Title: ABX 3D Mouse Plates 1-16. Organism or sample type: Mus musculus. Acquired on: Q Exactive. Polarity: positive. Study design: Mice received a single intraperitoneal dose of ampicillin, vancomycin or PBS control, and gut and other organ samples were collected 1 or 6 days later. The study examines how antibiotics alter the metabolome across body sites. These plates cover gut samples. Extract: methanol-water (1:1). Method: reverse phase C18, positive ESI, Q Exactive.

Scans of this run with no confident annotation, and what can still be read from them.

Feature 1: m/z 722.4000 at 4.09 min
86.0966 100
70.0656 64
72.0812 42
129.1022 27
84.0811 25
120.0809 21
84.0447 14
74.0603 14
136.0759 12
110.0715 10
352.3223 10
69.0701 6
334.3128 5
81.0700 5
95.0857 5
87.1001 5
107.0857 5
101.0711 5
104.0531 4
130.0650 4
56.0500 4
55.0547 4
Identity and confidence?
Tentative formulas, best first: C40H56N3O9+ (91% of fragment height). Fragments with one fitting formula: 136.0759 C8H10NO+, 129.1022 C6H13N2O+, 120.0809 C8H10N+, 110.0715 C5H8N3+, 95.0857 C7H11+, 86.0966 C5H12N+, 84.0811 C5H10N+, 84.0447 C4H6NO+, 81.0700 C6H9+, 74.0603 C3H8NO+, 72.0812 C4H10N+, 70.0656 C4H8N+, 69.0701 C5H9+.

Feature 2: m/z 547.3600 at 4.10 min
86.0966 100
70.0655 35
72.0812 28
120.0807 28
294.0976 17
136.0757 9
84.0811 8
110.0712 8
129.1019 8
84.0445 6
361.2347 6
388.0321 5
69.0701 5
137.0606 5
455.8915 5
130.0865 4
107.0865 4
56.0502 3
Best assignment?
Tentative formulas, best first: C28H47N6O5+ (86% of fragment height). Fragments with one fitting formula: 136.0757 C8H10NO+, 120.0807 C8H10N+, 110.0712 C5H8N3+, 86.0966 C5H12N+, 84.0811 C5H10N+, 84.0445 C4H6NO+, 72.0812 C4H10N+, 70.0655 C4H8N+.

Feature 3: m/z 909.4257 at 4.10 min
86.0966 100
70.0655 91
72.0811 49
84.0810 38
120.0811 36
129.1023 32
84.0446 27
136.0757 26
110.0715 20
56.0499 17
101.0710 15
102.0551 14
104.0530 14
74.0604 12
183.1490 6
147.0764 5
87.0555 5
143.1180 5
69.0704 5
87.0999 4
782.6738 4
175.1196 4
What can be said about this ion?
Fragments with one fitting formula: 147.0764 C5H11N2O3+, 143.1180 C7H15N2O+, 136.0757 C8H10NO+, 129.1023 C6H13N2O+, 120.0811 C8H10N+, 110.0715 C5H8N3+, 102.0551 C4H8NO2+, 101.0710 C4H9N2O+, 87.0555 C3H7N2O+, 86.0966 C5H12N+, 84.0810 C5H10N+, 84.0446 C4H6NO+, 74.0604 C3H8NO+, 72.0811 C4H10N+, 70.0655 C4H8N+, 69.0704 C5H9+, 56.0499 C3H6N+.

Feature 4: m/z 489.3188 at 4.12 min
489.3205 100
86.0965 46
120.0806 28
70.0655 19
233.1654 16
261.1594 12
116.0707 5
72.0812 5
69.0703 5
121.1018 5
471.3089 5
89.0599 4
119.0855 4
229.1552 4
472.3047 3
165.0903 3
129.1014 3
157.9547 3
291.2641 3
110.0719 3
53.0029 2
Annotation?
Fragments with one fitting formula: 121.1018 C9H13+, 120.0806 C8H10N+, 119.0855 C9H11+, 116.0707 C5H10NO2+, 89.0599 C4H9O2+, 86.0965 C5H12N+, 72.0812 C4H10N+, 70.0655 C4H8N+, 69.0703 C5H9+.

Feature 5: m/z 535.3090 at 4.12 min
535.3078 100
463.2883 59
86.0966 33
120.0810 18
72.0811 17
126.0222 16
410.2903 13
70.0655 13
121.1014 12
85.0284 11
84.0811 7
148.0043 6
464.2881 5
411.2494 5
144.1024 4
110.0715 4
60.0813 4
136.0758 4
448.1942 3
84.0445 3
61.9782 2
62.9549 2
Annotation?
Fragments with one fitting formula: 144.1024 C7H14NO2+, 136.0758 C8H10NO+, 121.1014 C9H13+, 120.0810 C8H10N+, 110.0715 C5H8N3+, 86.0966 C5H12N+, 85.0284 C4H5O2+, 84.0811 C5H10N+, 84.0445 C4H6NO+, 72.0811 C4H10N+, 70.0655 C4H8N+, 60.0813 C3H10N+.

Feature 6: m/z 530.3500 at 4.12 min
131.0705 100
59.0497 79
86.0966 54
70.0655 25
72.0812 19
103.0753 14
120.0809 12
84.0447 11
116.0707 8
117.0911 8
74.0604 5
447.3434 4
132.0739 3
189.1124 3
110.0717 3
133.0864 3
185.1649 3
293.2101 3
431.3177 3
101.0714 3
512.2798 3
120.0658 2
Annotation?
Fragments with one fitting formula: 131.0705 C6H11O3+, 120.0809 C8H10N+, 117.0911 C6H13O2+, 116.0707 C5H10NO2+, 103.0753 C5H11O2+, 86.0966 C5H12N+, 84.0447 C4H6NO+, 72.0812 C4H10N+, 70.0655 C4H8N+, 59.0497 C3H7O+.

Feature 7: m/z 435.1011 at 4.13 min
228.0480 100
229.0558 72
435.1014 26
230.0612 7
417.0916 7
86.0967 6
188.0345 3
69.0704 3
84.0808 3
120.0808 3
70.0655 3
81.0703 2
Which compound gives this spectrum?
Tentative formulas, best first: C23H19N2O5S+ (86% of fragment height). Fragments with one fitting formula: 86.0967 C5H12N+.

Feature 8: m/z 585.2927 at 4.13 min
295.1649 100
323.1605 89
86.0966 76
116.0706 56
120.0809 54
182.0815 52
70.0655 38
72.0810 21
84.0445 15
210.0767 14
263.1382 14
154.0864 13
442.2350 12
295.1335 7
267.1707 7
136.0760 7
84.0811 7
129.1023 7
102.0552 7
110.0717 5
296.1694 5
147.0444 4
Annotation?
Ion C30H41N4O8+, likely [M+H]+ of C30H40N4O8; structure open. Estimated probability 0.75.
Peak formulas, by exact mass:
- 70.0655 C4H8N+
- 72.0810 C4H10N+
- 84.0445 C4H6NO+
- 84.0811 C5H10N+
- 86.0966 C5H12N+
- 102.0552 C4H8NO2+
- 110.0717 C5H8N3+
- 116.0706 C5H10NO2+
- 120.0809 C8H10N+
- 129.1023 C6H13N2O+
- 136.0760 C8H10NO+
- 147.0444 C9H7O2+
- 154.0864 C8H12NO2+
- 182.0815 C9H12NO3+
- 210.0767 C10H12NO4+
- 263.1382 C14H19N2O3+
- 267.1707 C14H23N2O3+
- 295.1335 C19H19O3+
- 295.1649 C15H23N2O4+
- 323.1605 C16H23N2O5+
- 442.2350 C24H32N3O5+

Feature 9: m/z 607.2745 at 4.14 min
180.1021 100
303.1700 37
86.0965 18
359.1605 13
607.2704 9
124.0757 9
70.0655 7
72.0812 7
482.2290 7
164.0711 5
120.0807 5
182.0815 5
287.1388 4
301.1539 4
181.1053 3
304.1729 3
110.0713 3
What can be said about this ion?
Ion C30H40N4NaO8+, likely [M+Na]+ of C30H40N4O8; structure open. This ion alone may not settle the call. Estimated probability 0.71.
Peak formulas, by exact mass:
- 70.0655 C4H8N+
- 72.0812 C4H10N+
- 86.0965 C5H12N+
- 120.0807 C8H10N+
- 124.0757 C7H10NO+
- 164.0711 C9H10NO2+
- 180.1021 C10H14NO2+
- 182.0815 C9H12NO3+
- 287.1388 C16H19N2O3+
- 303.1700 C17H23N2O3+
- 359.1605 C19H23N2O5+
- 607.2704 C30H40N4NaO8+ (precursor)

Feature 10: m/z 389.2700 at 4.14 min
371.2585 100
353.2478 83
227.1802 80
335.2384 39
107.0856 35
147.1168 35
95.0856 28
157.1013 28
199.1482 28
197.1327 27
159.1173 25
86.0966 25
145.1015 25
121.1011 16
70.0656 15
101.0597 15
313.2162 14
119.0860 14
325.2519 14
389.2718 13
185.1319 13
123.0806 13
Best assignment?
Neutral losses: 3 H2O to 335.2384. Fragments with one fitting formula: 159.1173 C12H15+, 157.1013 C12H13+, 147.1168 C11H15+, 145.1015 C11H13+, 123.0806 C8H11O+, 121.1011 C9H13+, 119.0860 C9H11+, 107.0856 C8H11+, 101.0597 C5H9O2+, 95.0856 C7H11+, 86.0966 C5H12N+, 70.0656 C4H8N+.

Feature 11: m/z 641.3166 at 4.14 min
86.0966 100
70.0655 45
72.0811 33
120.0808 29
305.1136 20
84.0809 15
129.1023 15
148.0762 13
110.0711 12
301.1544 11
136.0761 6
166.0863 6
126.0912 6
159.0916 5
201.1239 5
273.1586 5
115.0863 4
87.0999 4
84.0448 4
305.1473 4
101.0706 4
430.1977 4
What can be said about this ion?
Fragments with one fitting formula: 159.0916 C10H11N2+, 136.0761 C8H10NO+, 129.1023 C6H13N2O+, 126.0912 C7H12NO+, 120.0808 C8H10N+, 110.0711 C5H8N3+, 86.0966 C5H12N+, 84.0809 C5H10N+, 72.0811 C4H10N+, 70.0655 C4H8N+.

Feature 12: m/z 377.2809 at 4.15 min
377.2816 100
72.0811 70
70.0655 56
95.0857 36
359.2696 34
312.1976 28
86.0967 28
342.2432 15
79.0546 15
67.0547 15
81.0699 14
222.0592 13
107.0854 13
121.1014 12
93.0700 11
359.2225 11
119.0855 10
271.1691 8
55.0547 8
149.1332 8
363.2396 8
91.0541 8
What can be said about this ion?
Best ion formula, uncertain: C22H37N2O3+. Estimated probability 0.52.
Peak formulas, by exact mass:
- 55.0547 C4H7+
- 67.0547 C5H7+
- 70.0655 C4H8N+
- 72.0811 C4H10N+
- 79.0546 C6H7+
- 81.0699 C6H9+
- 86.0967 C5H12N+
- 91.0541 C7H7+
- 93.0700 C7H9+
- 95.0857 C7H11+
- 107.0854 C8H11+
- 119.0855 C9H11+
- 121.1014 C9H13+
- 149.1332 C11H17+
- 342.2432 C22H32NO2+ loss of H2O + NH3
- 359.2696 C22H35N2O2+ loss of H2O
- 377.2816 C22H37N2O3+ (precursor)

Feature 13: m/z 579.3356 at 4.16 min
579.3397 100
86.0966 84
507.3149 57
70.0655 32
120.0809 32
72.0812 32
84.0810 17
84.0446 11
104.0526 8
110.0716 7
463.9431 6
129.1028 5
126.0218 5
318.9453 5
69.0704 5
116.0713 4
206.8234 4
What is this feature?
Fragments with one fitting formula: 129.1028 C6H13N2O+, 120.0809 C8H10N+, 116.0713 C5H10NO2+, 110.0716 C5H8N3+, 86.0966 C5H12N+, 84.0810 C5H10N+, 84.0446 C4H6NO+, 72.0812 C4H10N+, 70.0655 C4H8N+, 69.0704 C5H9+.

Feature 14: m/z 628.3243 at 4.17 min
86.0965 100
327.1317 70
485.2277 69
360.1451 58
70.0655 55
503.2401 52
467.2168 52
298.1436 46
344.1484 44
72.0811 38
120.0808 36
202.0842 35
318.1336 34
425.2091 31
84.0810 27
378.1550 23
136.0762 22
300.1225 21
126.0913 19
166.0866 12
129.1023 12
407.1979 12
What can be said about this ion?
Best ion formula, uncertain: C34H42N7O5+. Estimated probability 0.66.
Peak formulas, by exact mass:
- 70.0655 C4H8N+
- 72.0811 C4H10N+
- 84.0810 C5H10N+
- 86.0965 C5H12N+
- 120.0808 C8H10N+
- 126.0913 C7H12NO+
- 129.1023 C6H13N2O+
- 136.0762 C8H10NO+
- 166.0866 C9H12NO2+
- 202.0842 C8H8N7+
- 298.1436 C18H20NO3+
- 300.1225 C17H18NO4+
- 318.1336 C17H20NO5+
- 327.1317 C16H17N5O3+•
- 360.1451 C20H18N5O2+
- 378.1550 C20H20N5O3+
- 467.2168 C24H29N5O5+•
- 503.2401 C27H31N6O4+

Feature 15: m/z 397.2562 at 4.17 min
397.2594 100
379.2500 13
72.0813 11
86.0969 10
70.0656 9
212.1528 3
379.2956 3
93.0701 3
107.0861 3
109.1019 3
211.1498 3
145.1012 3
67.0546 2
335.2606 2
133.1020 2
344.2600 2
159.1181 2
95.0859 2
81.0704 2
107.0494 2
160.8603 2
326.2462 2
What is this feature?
Fragments with one fitting formula: 145.1012 C11H13+, 133.1020 C10H13+, 109.1019 C8H13+, 107.0861 C8H11+, 107.0494 C7H7O+, 95.0859 C7H11+, 93.0701 C7H9+, 86.0969 C5H12N+, 81.0704 C6H9+, 72.0813 C4H10N+, 70.0656 C4H8N+, 67.0546 C5H7+.
